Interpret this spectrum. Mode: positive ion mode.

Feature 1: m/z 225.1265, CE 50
dominant (> 30 %): 58.0652 [C3H8N+] / 84.0445 [C4H6NO+] / 86.0965 [C5H12N+] / 225.1260 [C8H21N2O3S+ (precursor)]
intermediate (10–30 %): 55.9280 / 62.9655 / 66.8935 / 70.0655 [C4H8N+] / 70.9805
What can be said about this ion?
Composition C8H21N2O3S+; not identified further. Likely class: Organic sulfonic acids and derivatives. A better scan would help confirm this. The spectrum may be mixed. Observed at 587 s.
Ranked candidates for C8H21N2O3S [M]+: 3-aminopropyl-dimethyl-(3-sulfopropyl)azanium, C[N+](C)(CCCN)CCCS(=O)(=O)O: 0.30 | other: 0.70

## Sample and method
Acquired on: Thermo Orbitrap Exploris 240
Run type: blank
Sample metadata: material: Bacterial cells
Study: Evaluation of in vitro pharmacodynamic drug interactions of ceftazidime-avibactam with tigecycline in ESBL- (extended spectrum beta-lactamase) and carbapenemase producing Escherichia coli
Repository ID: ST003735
